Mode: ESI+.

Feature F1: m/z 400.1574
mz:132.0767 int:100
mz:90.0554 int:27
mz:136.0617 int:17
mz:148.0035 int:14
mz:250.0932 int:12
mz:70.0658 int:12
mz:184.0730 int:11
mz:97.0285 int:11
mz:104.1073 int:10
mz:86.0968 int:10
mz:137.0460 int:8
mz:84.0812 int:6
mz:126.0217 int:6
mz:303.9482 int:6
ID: Small ions: 137.0460 C5H5N4O+, 104.1073 C5H14NO+, 97.0285 C5H5O2+, 90.0554 C3H8NO2+, 86.0968 C5H12N+, 84.0812 C5H10N+, 70.0658 C4H8N+. No confident formula. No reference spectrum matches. Observed at 45 s.

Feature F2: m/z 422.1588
mz:97.0651 int:100 "C6H9O+"
mz:76.0221 int:88 "C2H6NS+"
mz:179.0484 int:84 "C5H11N2O3S+"
mz:308.0903 int:66
mz:84.0448 int:55 "C4H6NO+"
mz:162.0218 int:54 "C5H8NO3S+"
mz:177.0325 int:42
mz:130.0498 int:29 "C5H8NO3+"
mz:116.0166 int:28 "C4H6NOS+"
mz:233.0597 int:26 "C8H13N2O4S+"
mz:104.1072 int:22 "C5H14NO+"
mz:86.0968 int:16 "C5H12N+"
mz:169.9857 int:16
mz:112.0506 int:15 "C4H6N3O+"
ID: Ion C16H28N3O8S+, likely [M+H]+ of C16H27N3O8S; structure open. Likely class: Carboxylic acids and derivatives. Observed at 46 s.
Candidates for C16H27N3O8S [M+H]+, with the chance of each: CCC(O)C(CC=O)SCC(NC(=O)CCC(N)C(=O)O)C(=O)NCC(=O)O (in silico) 0.13; something else 0.87

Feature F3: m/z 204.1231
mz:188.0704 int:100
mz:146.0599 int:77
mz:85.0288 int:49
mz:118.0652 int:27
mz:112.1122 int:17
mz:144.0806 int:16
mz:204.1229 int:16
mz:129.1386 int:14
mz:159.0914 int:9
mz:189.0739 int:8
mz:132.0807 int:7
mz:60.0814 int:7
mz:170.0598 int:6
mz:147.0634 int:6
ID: Ion formula C9H18NO4+; adduct and structure open. Much of the strong signal is not assigned to this ion. Observed at 46 s.

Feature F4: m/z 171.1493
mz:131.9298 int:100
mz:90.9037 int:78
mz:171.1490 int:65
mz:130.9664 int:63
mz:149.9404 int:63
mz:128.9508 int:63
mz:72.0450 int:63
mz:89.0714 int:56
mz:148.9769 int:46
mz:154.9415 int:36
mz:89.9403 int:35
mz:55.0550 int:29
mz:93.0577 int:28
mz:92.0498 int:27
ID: Tentative composition C9H19N2O+. This scan alone may not settle the call. Observed at 49 s.

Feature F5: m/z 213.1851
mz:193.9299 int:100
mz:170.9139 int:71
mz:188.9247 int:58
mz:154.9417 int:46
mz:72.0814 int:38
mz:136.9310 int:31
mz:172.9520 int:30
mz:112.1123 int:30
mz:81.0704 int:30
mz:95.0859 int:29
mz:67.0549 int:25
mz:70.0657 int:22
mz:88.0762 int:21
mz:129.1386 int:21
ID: Small ions: 95.0859 C7H11+, 81.0704 C6H9+, 67.0549 C5H7+. No confident formula. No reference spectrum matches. Observed at 50 s.

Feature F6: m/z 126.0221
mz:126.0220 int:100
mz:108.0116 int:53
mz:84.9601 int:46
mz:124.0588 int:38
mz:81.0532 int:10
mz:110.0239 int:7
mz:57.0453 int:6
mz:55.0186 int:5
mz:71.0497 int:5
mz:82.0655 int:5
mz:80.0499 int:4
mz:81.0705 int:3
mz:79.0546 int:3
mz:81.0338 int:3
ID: [M+H]+ of C2H7NO3S: Taurine, NCCS(=O)(=O)O. Observed at 51 s.

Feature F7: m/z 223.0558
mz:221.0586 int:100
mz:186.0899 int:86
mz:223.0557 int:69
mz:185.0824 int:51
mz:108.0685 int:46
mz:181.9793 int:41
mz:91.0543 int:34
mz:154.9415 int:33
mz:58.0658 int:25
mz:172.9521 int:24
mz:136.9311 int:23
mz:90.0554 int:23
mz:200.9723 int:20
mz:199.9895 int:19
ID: Small ions: 91.0543 C7H7+, 90.0554 C3H8NO2+, 58.0658 C3H8N+. Possible markers: 91.0543 (benzyl or tropylium). No confident formula. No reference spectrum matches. Observed at 51 s.

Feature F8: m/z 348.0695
mz:136.0618 int:100 "C5H6N5+"
mz:152.0566 int:14
mz:86.0970 int:10 "C5H12N+"
mz:81.0341 int:10 "C5H5O+"
mz:84.0813 int:8 "C5H10N+"
mz:105.0338 int:8 "C7H5O+"
mz:113.0599 int:8 "C6H9O2+"
mz:348.0692 int:7 "C10H15N5O7P+ (precursor)"
mz:70.0657 int:6 "C4H8N+"
mz:84.0449 int:6 "C4H6NO+"
mz:250.8792 int:6
mz:97.0286 int:4
mz:181.9793 int:4
mz:85.0289 int:4
ID: [M+H]+ of C10H14N5O7P; a weak lead is adenosine 5'-monophosphate, Nc1ncnc2c1ncn2C1OC(COP(=O)(O)O)C(O)C1O or something close to it. Likely class: Purine nucleotides. Observed at 51 s.
Candidates for C10H14N5O7P [M+H]+, with the chance of each: adenosine 5'-monophosphate, Nc1ncnc2c1ncn2C1OC(COP(=O)(O)O)C(O)C1O 0.23; 3'-AMP, Nc1ncnc2c1ncn2C1OC(CO)C(OP(=O)(O)O)C1O 0.19; 2'-Adenylic acid, Nc1ncnc2c1ncn2C1OC(CO)C(O)C1OP(=O)(O)O 0.17; Nc1ncnc2c1ncn2C1OC(CO)C2OP(O)(O)(O)OC21 0.03; something else 0.38

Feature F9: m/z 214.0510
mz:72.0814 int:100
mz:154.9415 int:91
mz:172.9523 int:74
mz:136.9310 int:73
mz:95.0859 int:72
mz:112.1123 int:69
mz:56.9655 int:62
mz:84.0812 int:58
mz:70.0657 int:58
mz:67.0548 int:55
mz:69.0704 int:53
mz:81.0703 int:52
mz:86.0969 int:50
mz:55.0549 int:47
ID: No confident formula. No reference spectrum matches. Observed at 52 s.

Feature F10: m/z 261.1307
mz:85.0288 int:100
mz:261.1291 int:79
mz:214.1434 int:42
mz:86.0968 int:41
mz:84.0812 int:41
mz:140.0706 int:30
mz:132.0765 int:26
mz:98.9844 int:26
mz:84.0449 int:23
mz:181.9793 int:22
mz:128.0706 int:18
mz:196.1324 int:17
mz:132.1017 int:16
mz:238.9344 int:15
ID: Small ions: 86.0968 C5H12N+, 84.0812 C5H10N+, 84.0449 C4H6NO+. Possible markers: 86.0968 (leucine or isoleucine immonium), 84.0812 (lysine or pipecolate immonium), 84.0449 (glutamate or glutamine fragment). No confident formula. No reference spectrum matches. Observed at 52 s.

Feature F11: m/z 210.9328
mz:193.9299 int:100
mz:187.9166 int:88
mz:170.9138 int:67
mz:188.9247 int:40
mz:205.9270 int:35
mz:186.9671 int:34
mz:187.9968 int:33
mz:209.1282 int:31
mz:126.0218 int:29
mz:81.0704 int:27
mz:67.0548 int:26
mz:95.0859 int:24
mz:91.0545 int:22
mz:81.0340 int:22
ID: No confident formula. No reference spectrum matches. Observed at 53 s.

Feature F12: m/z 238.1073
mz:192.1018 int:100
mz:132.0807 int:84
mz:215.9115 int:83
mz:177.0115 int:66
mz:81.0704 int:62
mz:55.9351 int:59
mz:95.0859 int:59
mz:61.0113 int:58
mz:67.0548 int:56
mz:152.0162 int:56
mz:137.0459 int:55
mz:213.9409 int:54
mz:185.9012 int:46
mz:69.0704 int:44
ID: Ion formula C12H16NO4+; adduct and structure open. Observed at 54 s.

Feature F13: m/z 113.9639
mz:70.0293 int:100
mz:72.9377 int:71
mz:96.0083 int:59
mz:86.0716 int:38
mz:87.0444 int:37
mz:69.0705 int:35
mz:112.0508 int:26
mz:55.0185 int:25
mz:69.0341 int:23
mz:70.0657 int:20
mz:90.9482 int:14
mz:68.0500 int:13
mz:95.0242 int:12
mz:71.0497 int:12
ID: No confident formula. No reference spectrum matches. Observed at 54 s.

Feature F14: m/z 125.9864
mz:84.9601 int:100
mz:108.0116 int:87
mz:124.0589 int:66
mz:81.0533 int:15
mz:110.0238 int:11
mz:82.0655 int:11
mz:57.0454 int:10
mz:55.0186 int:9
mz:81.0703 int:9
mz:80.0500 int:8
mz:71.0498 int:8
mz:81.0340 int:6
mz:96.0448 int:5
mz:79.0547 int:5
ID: No confident formula. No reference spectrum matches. Observed at 54 s.

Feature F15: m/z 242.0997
mz:242.0995 int:100 "C9H17NNaO5+ (precursor)"
mz:112.0507 int:28
mz:85.0289 int:27 "C4H5O2+"
mz:98.9845 int:13
mz:81.0704 int:9 "C6H9+"
mz:181.9795 int:8
mz:95.0858 int:7 "C7H11+"
mz:69.0705 int:7 "C5H9+"
mz:67.0549 int:6 "C5H7+"
mz:58.0658 int:6 "C3H8N+"
mz:224.0884 int:5
mz:112.0379 int:5 "C3H7NNaO2+"
mz:109.0288 int:5 "C6H5O2+"
mz:70.0658 int:5 "C4H8N+"
ID: Tentative composition C9H17NNaO5+. This scan alone may not settle the call. Observed at 55 s.
Candidates for C9H17NO5 [M+Na]+, with the chance of each: pantothenic acid, CC(C)(CO)C(O)C(=O)NCCC(=O)O 0.13; something else 0.87

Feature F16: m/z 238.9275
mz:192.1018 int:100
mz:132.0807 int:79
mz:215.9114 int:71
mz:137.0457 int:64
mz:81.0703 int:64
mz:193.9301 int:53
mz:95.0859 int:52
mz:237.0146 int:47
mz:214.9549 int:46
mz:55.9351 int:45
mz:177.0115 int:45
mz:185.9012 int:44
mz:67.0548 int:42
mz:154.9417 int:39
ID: Reads as inorganic or metal-containing ion. This scan alone may not settle the call. Observed at 56 s.

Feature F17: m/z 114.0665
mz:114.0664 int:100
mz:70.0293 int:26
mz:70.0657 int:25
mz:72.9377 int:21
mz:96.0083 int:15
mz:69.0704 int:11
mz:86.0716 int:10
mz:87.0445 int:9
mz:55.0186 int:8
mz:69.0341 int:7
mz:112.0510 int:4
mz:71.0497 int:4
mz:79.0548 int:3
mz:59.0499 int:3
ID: [M+H]+ of C4H7N3O, probably Creatinine, CN1CC(=O)NC1=N. Observed at 56 s.

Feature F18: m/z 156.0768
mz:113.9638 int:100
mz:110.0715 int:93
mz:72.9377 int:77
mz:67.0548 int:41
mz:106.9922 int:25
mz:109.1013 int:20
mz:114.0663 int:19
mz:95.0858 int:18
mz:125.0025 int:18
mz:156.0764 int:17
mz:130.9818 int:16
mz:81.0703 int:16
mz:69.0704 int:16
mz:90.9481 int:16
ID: Ion formula C6H10N3O2+; adduct and structure open. Much of the strong signal is not assigned to this ion. Observed at 56 s.

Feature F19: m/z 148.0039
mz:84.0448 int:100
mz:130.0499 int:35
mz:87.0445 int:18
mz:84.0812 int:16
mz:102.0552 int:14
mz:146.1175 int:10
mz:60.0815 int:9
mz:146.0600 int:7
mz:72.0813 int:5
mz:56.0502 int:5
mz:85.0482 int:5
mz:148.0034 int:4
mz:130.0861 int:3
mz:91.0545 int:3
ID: Tentative composition C2H7NNaO3S+. This spectrum alone may not be enough to confirm it. Much of the strong signal is not assigned to this ion. Observed at 56 s.

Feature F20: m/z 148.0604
mz:84.0448 int:100 "C4H6NO+ (CH2O2 + H2O lost)"
mz:130.0499 int:35 "C5H8NO3+ (H2O lost)"
mz:87.0444 int:19 "C4H7O2+ (CH3NO2 lost)"
mz:84.0812 int:17
mz:102.0553 int:14 "C4H8NO2+ (CH2O2 lost)"
mz:146.1173 int:11
mz:60.0815 int:9 "C3H10N+ (C2O4 lost)"
mz:146.0599 int:7
mz:72.0813 int:6
mz:56.0501 int:5 "C3H6N+ (C2H4O4 lost)"
mz:85.0481 int:5
mz:131.0536 int:3
mz:118.0653 int:3
mz:130.0863 int:3
ID: [M+H]+ of C5H9NO4, probably glutamic acid, NC(CCC(=O)O)C(=O)O. Likely class: Carboxylic acids and derivatives. Observed at 57 s.
Candidates for C5H9NO4 [M+H]+, with the chance of each: glutamic acid, NC(CCC(=O)O)C(=O)O 0.89; something else 0.11

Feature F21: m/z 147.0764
mz:84.0448 int:100 "C4H6NO+ (CH5NO2 lost)"
mz:130.0499 int:40 "C5H8NO3+ (NH3 lost)"
mz:87.0445 int:29 "C4H7O2+ (CH4N2O lost)"
mz:84.0812 int:16
mz:60.0815 int:13 "C3H10N+ (C2HNO3 lost)"
mz:102.0552 int:12 "C4H8NO2+ (CH3NO lost)"
mz:72.0814 int:10 "C4H10N+ (CHNO3 lost)"
mz:118.0654 int:5
mz:130.0861 int:4
mz:85.0482 int:3
mz:56.0501 int:3
mz:131.0531 int:3
mz:112.1122 int:2
mz:122.0198 int:2
ID: [M+H]+ of C5H10N2O3, probably Glutamine, NC(=O)CCC(N)C(=O)O. Likely class: Carboxylic acids and derivatives. Observed at 57 s.
Candidates for C5H10N2O3 [M+H]+, with the chance of each: Glutamine, NC(=O)CCC(N)C(=O)O 0.87; something else 0.13

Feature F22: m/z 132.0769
mz:90.0553 int:100 "C3H8NO2+ (CH2N2 lost)"
mz:132.0767 int:59 "C4H10N3O2+ (precursor)"
mz:86.0968 int:30
mz:84.0448 int:8
mz:87.0556 int:6 "C3H7N2O+ (CH3NO lost)"
mz:91.0585 int:3
mz:74.0242 int:3
ID: [M+H]+ of C4H9N3O2, probably Creatine, CN(CC(=O)O)C(=N)N. Likely class: Carboxylic acids and derivatives. Observed at 58 s.
Candidates for C4H9N3O2 [M+H]+, with the chance of each: Creatine, CN(CC(=O)O)C(=N)N 0.88; something else 0.12

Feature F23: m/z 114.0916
mz:114.0915 int:100 "C6H12NO+ (precursor)"
mz:70.0657 int:88 "C4H8N+ (C2H4O lost)"
mz:70.0293 int:85 "C3H4NO+ (C3H8 lost)"
mz:72.9376 int:63
mz:96.0083 int:53
mz:86.0717 int:33
mz:69.0705 int:31 "C5H9+ (CH3NO lost)"
mz:87.0444 int:28
mz:69.0340 int:19 "C4H5O+ (C2H7N lost)"
mz:55.0186 int:17 "C3H3O+ (C3H9N lost)"
mz:59.0499 int:13 "C3H7O+ (C3H5N lost)"
mz:68.0500 int:13 "C4H6N+ (C2H6O lost)"
mz:112.0507 int:12
mz:71.0497 int:12 "C4H7O+ (C2H5N lost)"
ID: Ion C6H12NO+, likely [M+H]+ of C6H11NO; structure open. Observed at 58 s.

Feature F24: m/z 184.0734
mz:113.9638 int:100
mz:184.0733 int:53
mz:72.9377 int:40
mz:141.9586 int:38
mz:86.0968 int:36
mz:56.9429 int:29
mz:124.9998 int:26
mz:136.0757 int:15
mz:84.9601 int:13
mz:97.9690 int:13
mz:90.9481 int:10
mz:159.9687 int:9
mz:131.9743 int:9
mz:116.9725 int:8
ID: Tentative composition C5H15NO4P+. This scan alone may not settle the call. Much of the strong signal is not assigned to this ion. Observed at 58 s.

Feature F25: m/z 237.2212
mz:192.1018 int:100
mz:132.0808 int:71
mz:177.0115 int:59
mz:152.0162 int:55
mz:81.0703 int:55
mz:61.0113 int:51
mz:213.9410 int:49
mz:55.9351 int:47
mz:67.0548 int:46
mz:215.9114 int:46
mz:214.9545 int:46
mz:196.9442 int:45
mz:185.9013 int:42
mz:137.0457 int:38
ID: Tentative composition C16H29O+. Much of the strong signal is not assigned to this ion. Observed at 59 s.

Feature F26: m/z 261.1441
mz:86.0969 int:100 "C5H12N+"
mz:84.0449 int:64 "C4H6NO+"
mz:132.1019 int:53 "C6H14NO2+"
mz:85.0288 int:44 "C4H5O2+"
mz:84.0812 int:39 "C5H10N+"
mz:181.9792 int:27
mz:132.0767 int:23
mz:214.1435 int:15
mz:238.9339 int:14
mz:130.0860 int:14 "C6H12NO2+"
mz:98.9845 int:14
mz:199.9899 int:13
mz:130.0496 int:11 "C5H8NO3+"
mz:164.9303 int:11
ID: Ion C11H21N2O5+, likely [M+H]+ of C11H20N2O5; structure open. Likely class: Carboxylic acids and derivatives. Observed at 59 s.
Candidates for C11H20N2O5 [M+H]+, with the chance of each: gamma-Glu-Ile, CCC(C)C(NC(=O)CCC(N)C(=O)O)C(=O)O 0.23; gamma-Glutamylleucine, CC(C)CC(NC(=O)CCC(N)C(=O)O)C(=O)O 0.20; something else 0.57

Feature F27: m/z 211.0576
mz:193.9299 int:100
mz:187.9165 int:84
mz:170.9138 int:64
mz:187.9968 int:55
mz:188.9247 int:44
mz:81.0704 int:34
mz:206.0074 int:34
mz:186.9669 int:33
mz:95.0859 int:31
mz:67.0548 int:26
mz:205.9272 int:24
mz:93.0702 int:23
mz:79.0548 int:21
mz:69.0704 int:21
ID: Small ions: 81.0704 C6H9+, 79.0548 C6H7+, 69.0704 C5H9+, 67.0548 C5H7+. No confident formula. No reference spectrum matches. Observed at 60 s.

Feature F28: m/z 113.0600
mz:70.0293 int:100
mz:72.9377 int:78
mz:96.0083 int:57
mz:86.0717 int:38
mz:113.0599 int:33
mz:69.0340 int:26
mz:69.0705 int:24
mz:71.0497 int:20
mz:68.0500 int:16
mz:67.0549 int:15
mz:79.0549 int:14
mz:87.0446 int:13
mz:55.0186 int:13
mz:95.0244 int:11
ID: Tentative composition C6H9O2+. May be an in-source fragment. Observed at 61 s.

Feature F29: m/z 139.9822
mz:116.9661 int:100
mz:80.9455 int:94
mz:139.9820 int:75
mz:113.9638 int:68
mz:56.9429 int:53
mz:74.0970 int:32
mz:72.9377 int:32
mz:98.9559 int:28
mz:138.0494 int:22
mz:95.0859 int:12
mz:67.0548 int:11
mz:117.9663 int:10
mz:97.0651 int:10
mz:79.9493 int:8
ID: Reads as inorganic or metal-containing ion. Observed at 61 s.

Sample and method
Species: Mus musculus
Acquired on: Q Exactive
Preparation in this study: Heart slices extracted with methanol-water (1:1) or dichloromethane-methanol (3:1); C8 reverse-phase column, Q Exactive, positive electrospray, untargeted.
Sample: latitude and longitude as deposited: 35.19 N, 97.44 W; method: C8 column, positive mode, Q Exactive; extract: methanol-water (1:1); material: heart slices; treatment: carnitine
Dataset: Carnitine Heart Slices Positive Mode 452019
